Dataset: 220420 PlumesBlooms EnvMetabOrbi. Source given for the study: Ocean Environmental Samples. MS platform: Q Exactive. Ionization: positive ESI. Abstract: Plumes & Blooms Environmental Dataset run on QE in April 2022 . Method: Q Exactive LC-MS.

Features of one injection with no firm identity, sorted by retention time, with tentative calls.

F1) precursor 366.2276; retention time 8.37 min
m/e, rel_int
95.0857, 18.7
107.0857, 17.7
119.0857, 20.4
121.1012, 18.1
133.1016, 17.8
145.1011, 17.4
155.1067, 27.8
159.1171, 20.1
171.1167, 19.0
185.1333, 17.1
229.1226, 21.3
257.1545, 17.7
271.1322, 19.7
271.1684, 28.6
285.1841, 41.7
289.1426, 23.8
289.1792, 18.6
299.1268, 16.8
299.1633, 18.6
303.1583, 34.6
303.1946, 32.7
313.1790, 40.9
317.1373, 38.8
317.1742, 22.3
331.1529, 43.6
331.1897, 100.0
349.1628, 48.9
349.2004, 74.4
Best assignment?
Ion C20H32NO5+, likely [M+NH4]+ of C20H28O5; structure open.

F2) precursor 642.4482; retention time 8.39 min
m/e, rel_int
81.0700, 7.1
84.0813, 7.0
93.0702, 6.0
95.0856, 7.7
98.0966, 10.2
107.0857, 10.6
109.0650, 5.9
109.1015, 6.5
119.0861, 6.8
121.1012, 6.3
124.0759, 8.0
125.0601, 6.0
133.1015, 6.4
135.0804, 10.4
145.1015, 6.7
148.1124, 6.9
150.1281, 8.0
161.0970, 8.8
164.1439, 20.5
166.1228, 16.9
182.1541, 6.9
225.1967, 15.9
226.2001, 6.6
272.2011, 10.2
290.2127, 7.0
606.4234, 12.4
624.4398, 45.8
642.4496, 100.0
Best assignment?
Tentative composition C37H60N3O6+. Estimated probability 0.54.
Peak formulas, by exact mass: 81.0700 C6H9+; 84.0813 C5H10N+; 93.0702 C7H9+; 95.0856 C7H11+; 98.0966 C6H12N+; 107.0857 C8H11+; 109.0650 C7H9O+; 109.1015 C8H13+; 119.0861 C9H11+; 121.1012 C9H13+; 124.0759 C7H10NO+; 125.0601 C7H9O2+; 133.1015 C10H13+; 135.0804 C9H11O+; 145.1015 C11H13+; 148.1124 C10H14N+; 150.1281 C10H16N+; 161.0970 C11H13O+; 164.1439 C11H18N+; 166.1228 C10H16NO+; 182.1541 C11H20NO+; 225.1967 C13H25N2O+; 272.2011 C18H26NO+; 290.2127 C18H28NO2+; 624.4398 C37H58N3O5+ loss of H2O; 642.4496 C37H60N3O6+ (precursor)

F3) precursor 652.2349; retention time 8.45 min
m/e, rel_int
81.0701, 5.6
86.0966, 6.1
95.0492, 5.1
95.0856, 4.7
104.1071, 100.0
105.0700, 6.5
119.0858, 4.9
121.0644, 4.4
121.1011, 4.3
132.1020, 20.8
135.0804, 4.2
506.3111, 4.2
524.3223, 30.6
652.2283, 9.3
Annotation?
Fragments with one fitting formula: 132.1020 C6H14NO2+, 105.0700 C8H9+, 104.1071 C5H14NO+, 95.0492 C6H7O+, 86.0966 C5H12N+, 81.0701 C6H9+. Often a marker: 104.1071 (choline); isomers are possible. No formula scored well. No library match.

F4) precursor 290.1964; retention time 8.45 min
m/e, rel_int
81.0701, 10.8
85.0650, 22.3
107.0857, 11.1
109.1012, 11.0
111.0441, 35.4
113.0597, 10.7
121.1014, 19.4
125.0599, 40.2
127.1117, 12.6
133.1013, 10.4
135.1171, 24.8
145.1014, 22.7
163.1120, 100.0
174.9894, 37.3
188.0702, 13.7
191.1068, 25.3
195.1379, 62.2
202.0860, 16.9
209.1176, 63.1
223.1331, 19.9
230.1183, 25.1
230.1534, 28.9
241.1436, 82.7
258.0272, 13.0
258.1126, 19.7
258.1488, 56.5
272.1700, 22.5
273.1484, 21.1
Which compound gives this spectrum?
Tentative composition C14H28NO5+. Estimated probability 0.80.
Peak formulas, by exact mass: 81.0701 C6H9+; 85.0650 C5H9O+; 107.0857 C8H11+ loss of C6H17NO5; 109.1012 C8H13+ loss of C6H15NO5; 111.0441 C6H7O2+ loss of C8H21NO3; 113.0597 C6H9O2+ loss of C8H19NO3; 121.1014 C9H13+ loss of C5H15NO5; 125.0599 C7H9O2+ loss of C7H19NO3; 127.1117 C8H15O+ loss of C6H13NO4; 133.1013 C10H13+ loss of C4H15NO5; 135.1171 C10H15+ loss of C4H13NO5; 145.1014 C11H13+ loss of C3H15NO5; 163.1120 C11H15O+ loss of C3H13NO4; 191.1068 C12H15O2+ loss of C2H13NO3; 195.1379 C12H19O2+ loss of C2H9NO3; 209.1176 C12H17O3+ loss of C2H11NO2; 223.1331 C13H19O3+ loss of CH9NO2; 241.1436 C13H21O4+ loss of CH7NO

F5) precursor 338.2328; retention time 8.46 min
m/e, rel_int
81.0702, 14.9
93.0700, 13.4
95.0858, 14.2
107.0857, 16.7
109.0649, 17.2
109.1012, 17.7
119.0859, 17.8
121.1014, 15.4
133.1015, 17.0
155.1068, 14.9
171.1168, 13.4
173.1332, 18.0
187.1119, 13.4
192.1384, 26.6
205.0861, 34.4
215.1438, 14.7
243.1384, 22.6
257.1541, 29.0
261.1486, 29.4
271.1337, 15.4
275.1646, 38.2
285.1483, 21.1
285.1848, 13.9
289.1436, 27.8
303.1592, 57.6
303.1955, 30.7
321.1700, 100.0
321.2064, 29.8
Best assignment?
The ion is C19H32NO4+. Estimated probability 0.97.
Peak formulas, by exact mass: 81.0702 C6H9+; 93.0700 C7H9+; 95.0858 C7H11+; 107.0857 C8H11+; 109.0649 C7H9O+; 109.1012 C8H13+; 119.0859 C9H11+; 121.1014 C9H13+; 133.1015 C10H13+; 155.1068 C9H15O2+ loss of C10H17NO2; 171.1168 C13H15+ loss of C6H17NO4; 173.1332 C13H17+ loss of C6H15NO4; 192.1384 C12H18NO+ loss of C7H14O3; 243.1384 C16H19O2+ loss of C3H13NO2; 257.1541 C17H21O2+ loss of C2H11NO2; 261.1486 C16H21O3+ loss of C3H11NO; 275.1646 C17H23O3+ loss of C2H9NO; 285.1848 C19H25O2+ loss of 2 H2O + NH3; 303.1955 C19H27O3+ loss of H2O + NH3; 321.2064 C19H29O4+ loss of NH3

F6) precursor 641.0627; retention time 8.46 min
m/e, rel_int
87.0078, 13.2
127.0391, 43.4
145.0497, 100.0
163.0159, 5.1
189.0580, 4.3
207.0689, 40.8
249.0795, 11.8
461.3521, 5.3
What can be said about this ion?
Fragments with one fitting formula: 145.0497 C6H9O4+, 127.0391 C6H7O3+, 87.0078 C3H3O3+. No formula scored well. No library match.

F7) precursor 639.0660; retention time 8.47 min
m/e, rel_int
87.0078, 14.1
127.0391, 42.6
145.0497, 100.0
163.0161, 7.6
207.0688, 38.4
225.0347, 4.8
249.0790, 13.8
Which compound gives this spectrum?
Fragments with one fitting formula: 145.0497 C6H9O4+, 127.0391 C6H7O3+, 87.0078 C3H3O3+. No formula scored well. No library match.

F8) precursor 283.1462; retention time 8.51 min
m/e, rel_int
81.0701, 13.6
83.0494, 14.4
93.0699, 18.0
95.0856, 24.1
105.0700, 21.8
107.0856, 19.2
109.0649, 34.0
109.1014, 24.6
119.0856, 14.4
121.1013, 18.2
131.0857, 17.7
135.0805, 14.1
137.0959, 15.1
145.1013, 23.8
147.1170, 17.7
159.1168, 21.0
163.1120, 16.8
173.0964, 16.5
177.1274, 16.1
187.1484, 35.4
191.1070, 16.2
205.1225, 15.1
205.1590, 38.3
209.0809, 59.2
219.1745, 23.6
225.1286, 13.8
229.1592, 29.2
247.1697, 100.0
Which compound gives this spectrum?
Neutral losses: HCl to 247.1697. Fragments with one fitting formula: 163.1120 C11H15O+, 159.1168 C12H15+, 147.1170 C11H15+, 145.1013 C11H13+, 137.0959 C9H13O+, 135.0805 C9H11O+, 131.0857 C10H11+, 121.1013 C9H13+, 119.0856 C9H11+, 109.1014 C8H13+, 109.0649 C7H9O+, 107.0856 C8H11+, 105.0700 C8H9+, 95.0856 C7H11+, 93.0699 C7H9+, 83.0494 C5H7O+, 81.0701 C6H9+. No formula scored well. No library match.

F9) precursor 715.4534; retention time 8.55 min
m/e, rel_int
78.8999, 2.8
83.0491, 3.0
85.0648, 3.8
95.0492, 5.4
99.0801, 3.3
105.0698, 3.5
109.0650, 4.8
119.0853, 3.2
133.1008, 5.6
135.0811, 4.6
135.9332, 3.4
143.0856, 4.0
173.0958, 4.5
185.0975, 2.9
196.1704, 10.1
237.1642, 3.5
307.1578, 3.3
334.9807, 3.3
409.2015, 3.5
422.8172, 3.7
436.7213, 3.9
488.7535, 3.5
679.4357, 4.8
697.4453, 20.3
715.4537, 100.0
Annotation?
Fragments with one fitting formula: 173.0958 C12H13O+, 143.0856 C11H11+, 119.0853 C9H11+, 109.0650 C7H9O+, 105.0698 C8H9+, 95.0492 C6H7O+, 85.0648 C5H9O+, 83.0491 C5H7O+. No formula scored well. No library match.

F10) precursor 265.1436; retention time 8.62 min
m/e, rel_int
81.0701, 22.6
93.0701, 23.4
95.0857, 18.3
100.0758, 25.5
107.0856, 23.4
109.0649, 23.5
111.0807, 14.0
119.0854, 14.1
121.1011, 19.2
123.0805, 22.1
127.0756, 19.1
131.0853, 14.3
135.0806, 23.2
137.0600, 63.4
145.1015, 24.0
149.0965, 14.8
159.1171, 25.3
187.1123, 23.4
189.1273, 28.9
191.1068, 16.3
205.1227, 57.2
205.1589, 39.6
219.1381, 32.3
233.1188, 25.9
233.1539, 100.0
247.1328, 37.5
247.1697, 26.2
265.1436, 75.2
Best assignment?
The ion is C15H21O4+. Estimated probability 1.00.
Peak formulas, by exact mass: 81.0701 C6H9+ loss of C9H12O4; 93.0701 C7H9+ loss of C8H12O4; 95.0857 C7H11+ loss of C8H10O4; 107.0856 C8H11+ loss of C7H10O4; 109.0649 C7H9O+ loss of C8H12O3; 111.0807 C7H11O+ loss of C8H10O3; 119.0854 C9H11+ loss of C6H10O4; 121.1011 C9H13+ loss of C6H8O4; 123.0805 C8H11O+ loss of C7H10O3; 127.0756 C7H11O2+ loss of C8H10O2; 131.0853 C10H11+ loss of C5H10O4; 135.0806 C9H11O+ loss of C6H10O3; 137.0600 C8H9O2+ loss of C7H12O2; 145.1015 C11H13+ loss of C4H8O4; 149.0965 C10H13O+ loss of C5H8O3; 159.1171 C12H15+ loss of C3H6O4; 187.1123 C13H15O+ loss of C2H6O3; 189.1273 C13H17O+ loss of C2H4O3; 191.1068 C12H15O2+ loss of C3H6O2; 205.1227 C13H17O2+ loss of C2H4O2; 219.1381 C14H19O2+ loss of CH2O2; 247.1328 C15H19O3+ loss of H2O; 265.1436 C15H21O4+ (precursor)

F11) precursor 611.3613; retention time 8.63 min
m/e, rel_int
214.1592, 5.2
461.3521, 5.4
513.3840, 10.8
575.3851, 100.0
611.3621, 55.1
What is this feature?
Neutral losses: HCl to 575.3851, H3PO4 to 513.3840. Formula candidates: C36H52ClN2O4+, score 0.09. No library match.

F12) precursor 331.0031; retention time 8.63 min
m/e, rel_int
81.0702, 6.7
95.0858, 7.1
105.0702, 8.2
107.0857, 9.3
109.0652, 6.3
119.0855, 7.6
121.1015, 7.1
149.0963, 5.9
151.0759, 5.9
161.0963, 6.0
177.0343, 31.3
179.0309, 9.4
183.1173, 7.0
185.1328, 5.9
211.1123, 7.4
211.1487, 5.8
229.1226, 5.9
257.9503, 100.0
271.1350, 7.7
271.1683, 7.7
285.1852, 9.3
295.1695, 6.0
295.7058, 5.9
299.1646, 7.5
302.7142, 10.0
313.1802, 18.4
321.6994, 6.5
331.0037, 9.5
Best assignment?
Fragments with one fitting formula: 121.1015 C9H13+, 119.0855 C9H11+, 109.0652 C7H9O+, 107.0857 C8H11+, 105.0702 C8H9+, 95.0858 C7H11+, 81.0702 C6H9+. No formula scored well. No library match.

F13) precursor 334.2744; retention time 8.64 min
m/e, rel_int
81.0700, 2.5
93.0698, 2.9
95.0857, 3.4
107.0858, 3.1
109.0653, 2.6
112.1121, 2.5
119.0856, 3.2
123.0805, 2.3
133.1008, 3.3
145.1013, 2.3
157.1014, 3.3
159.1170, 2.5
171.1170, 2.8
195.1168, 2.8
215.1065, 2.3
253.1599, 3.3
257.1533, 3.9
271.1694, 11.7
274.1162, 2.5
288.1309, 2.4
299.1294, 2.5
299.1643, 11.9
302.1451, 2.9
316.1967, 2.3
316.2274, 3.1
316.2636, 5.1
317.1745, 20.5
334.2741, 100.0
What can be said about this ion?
Tentative composition C21H36NO2+.

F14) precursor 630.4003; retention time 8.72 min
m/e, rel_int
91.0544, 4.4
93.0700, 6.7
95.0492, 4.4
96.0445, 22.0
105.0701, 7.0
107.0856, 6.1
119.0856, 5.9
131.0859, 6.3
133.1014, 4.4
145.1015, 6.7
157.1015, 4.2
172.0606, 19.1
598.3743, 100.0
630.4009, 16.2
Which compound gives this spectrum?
Tentative composition C36H56NO8+. Estimated probability 0.88.
Peak formulas, by exact mass: 91.0544 C7H7+; 93.0700 C7H9+; 95.0492 C6H7O+; 96.0445 C5H6NO+; 105.0701 C8H9+; 107.0856 C8H11+; 119.0856 C9H11+; 131.0859 C10H11+; 133.1014 C10H13+; 145.1015 C11H13+; 157.1015 C12H13+; 172.0606 C7H10NO4+; 598.3743 C35H52NO7+ loss of CH4O; 630.4009 C36H56NO8+ (precursor)

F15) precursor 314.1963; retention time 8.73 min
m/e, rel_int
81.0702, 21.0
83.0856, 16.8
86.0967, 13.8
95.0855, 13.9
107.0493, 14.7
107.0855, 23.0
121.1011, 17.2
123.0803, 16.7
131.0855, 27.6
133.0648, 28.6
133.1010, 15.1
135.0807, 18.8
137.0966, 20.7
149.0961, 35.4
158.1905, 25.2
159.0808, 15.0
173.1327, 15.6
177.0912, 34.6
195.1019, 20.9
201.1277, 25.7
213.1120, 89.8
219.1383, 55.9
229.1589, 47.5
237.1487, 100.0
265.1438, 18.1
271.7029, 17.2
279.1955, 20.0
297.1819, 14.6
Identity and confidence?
Tentative composition C16H28NO5+. Estimated probability 0.57.
Peak formulas, by exact mass: 81.0702 C6H9+; 83.0856 C6H11+; 86.0967 C5H12N+; 95.0855 C7H11+; 107.0493 C7H7O+; 107.0855 C8H11+; 121.1011 C9H13+ loss of C7H15NO5; 123.0803 C8H11O+ loss of C8H17NO4; 131.0855 C10H11+ loss of C6H17NO5; 133.0648 C9H9O+ loss of C7H19NO4; 133.1010 C10H13+ loss of C6H15NO5; 135.0807 C9H11O+ loss of C7H17NO4; 137.0966 C9H13O+ loss of C7H15NO4; 149.0961 C10H13O+ loss of C6H15NO4; 158.1905 C10H24N+ loss of C6H4O5; 159.0808 C11H11O+ loss of C5H17NO4; 173.1327 C13H17+ loss of C3H11NO5; 195.1019 C11H15O3+ loss of C5H13NO2; 201.1277 C14H17O+ loss of C2H11NO4; 213.1120 C11H17O4+ loss of C5H11NO; 219.1383 C14H19O2+ loss of C2H9NO3; 237.1487 C14H21O3+ loss of C2H7NO2; 265.1438 C15H21O4+ loss of CH7NO

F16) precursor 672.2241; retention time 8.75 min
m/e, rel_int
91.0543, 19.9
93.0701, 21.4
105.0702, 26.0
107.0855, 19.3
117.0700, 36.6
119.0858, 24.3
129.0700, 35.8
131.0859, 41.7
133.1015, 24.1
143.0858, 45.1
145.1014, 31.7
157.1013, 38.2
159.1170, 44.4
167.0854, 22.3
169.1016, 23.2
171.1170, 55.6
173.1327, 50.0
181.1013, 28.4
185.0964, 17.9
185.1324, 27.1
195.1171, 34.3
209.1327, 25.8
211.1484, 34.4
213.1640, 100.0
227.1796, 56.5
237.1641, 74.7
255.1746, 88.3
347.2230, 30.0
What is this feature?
Fragments with one fitting formula: 173.1327 C13H17+, 171.1170 C13H15+, 169.1016 C13H13+, 159.1170 C12H15+, 157.1013 C12H13+, 145.1014 C11H13+, 143.0858 C11H11+, 133.1015 C10H13+, 131.0859 C10H11+, 129.0700 C10H9+, 119.0858 C9H11+, 117.0700 C9H9+, 107.0855 C8H11+, 105.0702 C8H9+, 93.0701 C7H9+, 91.0543 C7H7+. Often a marker: 91.0543 (benzyl or tropylium); isomers are possible. Formula candidates: C40H34NO9+, score 0.12. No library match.

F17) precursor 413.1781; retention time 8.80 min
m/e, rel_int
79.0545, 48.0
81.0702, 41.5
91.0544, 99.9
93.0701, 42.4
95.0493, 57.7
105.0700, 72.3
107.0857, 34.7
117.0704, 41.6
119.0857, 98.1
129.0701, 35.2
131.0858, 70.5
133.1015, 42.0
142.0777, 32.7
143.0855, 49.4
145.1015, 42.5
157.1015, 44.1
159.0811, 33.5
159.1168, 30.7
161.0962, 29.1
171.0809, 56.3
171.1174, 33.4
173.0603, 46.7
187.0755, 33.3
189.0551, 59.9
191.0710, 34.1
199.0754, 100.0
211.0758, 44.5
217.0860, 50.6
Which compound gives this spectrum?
Formula candidates: C24H29O4S+, score 0.70; C18H30NaO9+, score 0.09. Assuming C24H29O4S+: fragments: 217.0860 C13H13O3+, 211.0758 C14H11O2+, 199.0754 C13H11O2+, 191.0710 C11H11O3+, 189.0551 C11H9O3+, 187.0755 C12H11O2+, 173.0603 C11H9O2+, 171.1174 C13H15+, 171.0809 C12H11O+, 161.0962 C11H13O+, 159.1168 C12H15+, 159.0811 C11H11O+, 157.1015 C12H13+, 145.1015 C11H13+, 143.0855 C11H11+, 133.1015 C10H13+, 131.0858 C10H11+, 129.0701 C10H9+, 119.0857 C9H11+, 117.0704 C9H9+, 107.0857 C8H11+, 105.0700 C8H9+, 95.0493 C6H7O+, 93.0701 C7H9+, 91.0544 C7H7+, 81.0702 C6H9+, 79.0545 C6H7+. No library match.

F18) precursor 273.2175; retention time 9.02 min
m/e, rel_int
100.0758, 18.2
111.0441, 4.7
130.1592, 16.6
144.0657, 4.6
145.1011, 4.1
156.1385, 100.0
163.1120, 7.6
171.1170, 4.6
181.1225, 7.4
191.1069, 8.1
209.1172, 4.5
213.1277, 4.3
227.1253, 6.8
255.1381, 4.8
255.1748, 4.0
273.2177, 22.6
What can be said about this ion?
Ion C14H29N2O3+, likely [M+H]+ of C14H28N2O3; structure open. Estimated probability 0.89.
Peak formulas, by exact mass: 100.0758 C5H10NO+ loss of C9H19NO2; 111.0441 C6H7O2+ loss of C8H22N2O; 130.1592 C8H20N+ loss of C6H9NO3; 144.0657 C6H10NO3+ loss of C8H19N; 145.1011 C11H13+ loss of C3H16N2O3; 156.1385 C9H18NO+ loss of C5H11NO2; 163.1120 C11H15O+ loss of C3H14N2O2; 181.1225 C11H17O2+ loss of C3H12N2O; 273.2177 C14H29N2O3+ (precursor)

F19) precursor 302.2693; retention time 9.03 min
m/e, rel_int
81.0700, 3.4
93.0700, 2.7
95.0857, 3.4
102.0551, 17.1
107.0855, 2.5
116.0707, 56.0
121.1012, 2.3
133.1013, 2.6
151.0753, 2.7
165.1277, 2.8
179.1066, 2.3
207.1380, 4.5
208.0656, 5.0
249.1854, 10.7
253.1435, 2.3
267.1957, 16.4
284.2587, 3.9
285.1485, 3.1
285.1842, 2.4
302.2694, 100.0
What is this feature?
[M+H]+ of C17H35NO3; probably CCCCCCCCCCCCCNC(C(=O)O)C(C)O or a near isomer. This scan alone may not settle the call. Estimated probability 0.73.
Peak formulas, by exact mass: 81.0700 C6H9+; 93.0700 C7H9+; 95.0857 C7H11+; 102.0551 C4H8NO2+; 107.0855 C8H11+ loss of C9H25NO3; 116.0707 C5H10NO2+ loss of C12H26O; 121.1012 C9H13+ loss of C8H23NO3; 133.1013 C10H13+ loss of C7H23NO3; 165.1277 C11H17O+ loss of C6H19NO2; 284.2587 C17H34NO2+ loss of H2O; 302.2694 C17H36NO3+ (precursor)
